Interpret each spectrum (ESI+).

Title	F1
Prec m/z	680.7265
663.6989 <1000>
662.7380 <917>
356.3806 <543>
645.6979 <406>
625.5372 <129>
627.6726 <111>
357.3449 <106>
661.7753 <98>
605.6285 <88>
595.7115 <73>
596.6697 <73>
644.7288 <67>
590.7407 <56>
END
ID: Reads as inorganic or metal-containing ion. (p = 0.80). tR 4150 s.

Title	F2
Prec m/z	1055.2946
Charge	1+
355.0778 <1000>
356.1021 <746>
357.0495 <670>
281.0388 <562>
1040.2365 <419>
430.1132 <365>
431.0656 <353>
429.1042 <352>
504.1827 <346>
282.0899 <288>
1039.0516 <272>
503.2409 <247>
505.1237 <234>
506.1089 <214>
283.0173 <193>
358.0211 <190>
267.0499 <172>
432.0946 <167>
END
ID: Reads as siloxane background ion. This scan alone may not settle the call. (p = 0.93). tR 4158 s.

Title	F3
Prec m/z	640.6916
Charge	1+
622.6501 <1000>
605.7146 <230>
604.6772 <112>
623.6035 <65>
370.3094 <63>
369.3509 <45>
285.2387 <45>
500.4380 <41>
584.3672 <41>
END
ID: Reads as inorganic or metal-containing ion. This scan alone may not settle the call. (p = 0.78). tR 4075 s.

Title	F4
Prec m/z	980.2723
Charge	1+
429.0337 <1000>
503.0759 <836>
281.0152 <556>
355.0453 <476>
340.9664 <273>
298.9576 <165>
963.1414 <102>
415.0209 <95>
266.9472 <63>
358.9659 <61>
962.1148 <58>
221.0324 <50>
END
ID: Reads as siloxane background ion. This scan alone may not settle the call. (p = 0.93). tR 4101 s.

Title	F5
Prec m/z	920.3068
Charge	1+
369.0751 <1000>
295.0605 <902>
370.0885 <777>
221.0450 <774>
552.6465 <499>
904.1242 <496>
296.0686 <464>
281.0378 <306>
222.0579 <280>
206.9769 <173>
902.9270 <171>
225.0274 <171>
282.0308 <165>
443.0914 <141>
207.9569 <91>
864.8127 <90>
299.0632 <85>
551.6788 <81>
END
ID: Reads as siloxane background ion. This scan alone may not settle the call. (p = 0.93). tR 4103 s.

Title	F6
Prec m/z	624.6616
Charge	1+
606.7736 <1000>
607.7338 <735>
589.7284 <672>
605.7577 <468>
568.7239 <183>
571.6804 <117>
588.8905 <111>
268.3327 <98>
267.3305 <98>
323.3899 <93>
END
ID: Reads as inorganic or metal-containing ion. This scan alone may not settle the call. (p = 0.78). tR 4063 s.

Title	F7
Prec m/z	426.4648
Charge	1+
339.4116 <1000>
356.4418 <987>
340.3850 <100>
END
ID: Ion formula C28H60NO+; adduct and structure open. This scan alone may not settle the call. tR 4144 s.

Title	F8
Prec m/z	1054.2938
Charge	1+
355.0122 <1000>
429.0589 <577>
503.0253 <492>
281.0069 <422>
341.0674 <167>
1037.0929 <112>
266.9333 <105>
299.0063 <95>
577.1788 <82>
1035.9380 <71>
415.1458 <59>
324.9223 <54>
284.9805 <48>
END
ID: Reads as siloxane background ion. This scan alone may not settle the call. (p = 0.93). tR 4152 s.

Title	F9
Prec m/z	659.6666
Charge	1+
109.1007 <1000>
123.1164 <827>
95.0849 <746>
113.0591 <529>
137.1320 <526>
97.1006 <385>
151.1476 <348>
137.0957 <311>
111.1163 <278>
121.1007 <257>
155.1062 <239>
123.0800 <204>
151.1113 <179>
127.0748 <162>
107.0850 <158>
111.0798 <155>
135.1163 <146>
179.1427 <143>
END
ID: Tentative formulas, best first: C45H87O2+ (score 0.90, explains 100%). Assuming C45H87O2+: assigned ions: 179.1427 C12H19O+, 155.1062 C9H15O2+, 151.1476 C11H19+, 151.1113 C10H15O+, 137.1320 C10H17+, 137.0957 C9H13O+, 135.1163 C10H15+, 127.0748 C7H11O2+, 123.1164 C9H15+, 123.0800 C8H11O+, 121.1007 C9H13+, 113.0591 C6H9O2+, 111.1163 C8H15+, 111.0798 C7H11O+, 109.1007 C8H13+, 107.0850 C8H11+, 97.1006 C7H13+, 95.0849 C7H11+. tR 4111 s.

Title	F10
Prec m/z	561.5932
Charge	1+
561.5952 <1000> "precursor"
123.1163 <384> "C9H15+"
109.1007 <340> "C8H13+"
95.0849 <214> "C7H11+"
137.1320 <206> "C10H17+"
111.1163 <175> "C8H15+"
97.1006 <174> "C7H13+"
151.1476 <167> "C11H19+"
165.1631 <157> "C12H21+"
339.3806 <110>
125.1320 <93> "C9H17+"
99.0798 <79> "C6H11O+"
183.1738 <70> "C12H23O+"
338.3766 <66>
149.0953 <64>
211.2053 <57> "C14H27O+"
141.1268 <56> "C9H17O+"
421.4378 <56> "C29H57O+ loss of C10H20"
END
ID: Ion formula probably C39H77O+. (p = 0.57). tR 4132 s.
Ranked candidates for C39H76O [M+H]+: nonatriacont-30-en-2-one, CCCCCCCCC=CCCCCCCCCCCCCCCCCCCCCCCCCCCCC(C)=O (35%); none of these (65%)

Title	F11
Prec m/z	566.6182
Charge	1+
566.6211 <1000> "precursor"
300.3251 <901> "C19H42NO+"
282.3146 <323> "C19H40N+"
267.2674 <60> "C18H35O+"
310.3459 <37> "C21H44N+"
END
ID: Ion formula probably C38H80NO+. This scan alone may not settle the call. (p = 0.69). tR 4088 s.

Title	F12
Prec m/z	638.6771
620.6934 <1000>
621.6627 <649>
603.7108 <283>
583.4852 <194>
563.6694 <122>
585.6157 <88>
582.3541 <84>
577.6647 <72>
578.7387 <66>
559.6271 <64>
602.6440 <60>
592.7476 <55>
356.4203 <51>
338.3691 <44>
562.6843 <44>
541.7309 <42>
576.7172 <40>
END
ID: Ion formula probably C42H88NO2+. tR 4060 s.

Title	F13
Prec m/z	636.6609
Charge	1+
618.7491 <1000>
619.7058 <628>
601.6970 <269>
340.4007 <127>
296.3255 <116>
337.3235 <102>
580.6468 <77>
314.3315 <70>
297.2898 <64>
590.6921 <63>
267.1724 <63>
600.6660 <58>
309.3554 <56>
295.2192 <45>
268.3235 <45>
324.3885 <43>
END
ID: Ion formula C42H86NO2+; adduct and structure open. This scan alone may not settle the call. tR 4059 s.

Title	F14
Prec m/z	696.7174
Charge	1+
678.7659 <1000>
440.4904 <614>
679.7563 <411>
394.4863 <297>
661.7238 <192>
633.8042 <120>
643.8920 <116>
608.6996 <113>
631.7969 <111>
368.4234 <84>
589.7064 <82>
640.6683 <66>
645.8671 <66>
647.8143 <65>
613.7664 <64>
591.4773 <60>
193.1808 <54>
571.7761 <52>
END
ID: Reads as inorganic or metal-containing ion. (p = 0.65). tR 4128 s.

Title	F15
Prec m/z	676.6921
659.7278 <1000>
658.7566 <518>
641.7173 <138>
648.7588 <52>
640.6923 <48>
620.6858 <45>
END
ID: Ion formula probably C45H90NO2+. This scan alone may not settle the call. Much of the strong signal is not assigned to this ion. tR 4123 s.

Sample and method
Organism or sample type: Homo sapiens
MS platform: LTQ Orbitrap Velos
Preparation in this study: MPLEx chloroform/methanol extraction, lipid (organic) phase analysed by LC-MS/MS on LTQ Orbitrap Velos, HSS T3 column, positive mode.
Extract: MPLEx chloroform phase (lipids)
Treatment: mock infection
Time: 48 h
Method: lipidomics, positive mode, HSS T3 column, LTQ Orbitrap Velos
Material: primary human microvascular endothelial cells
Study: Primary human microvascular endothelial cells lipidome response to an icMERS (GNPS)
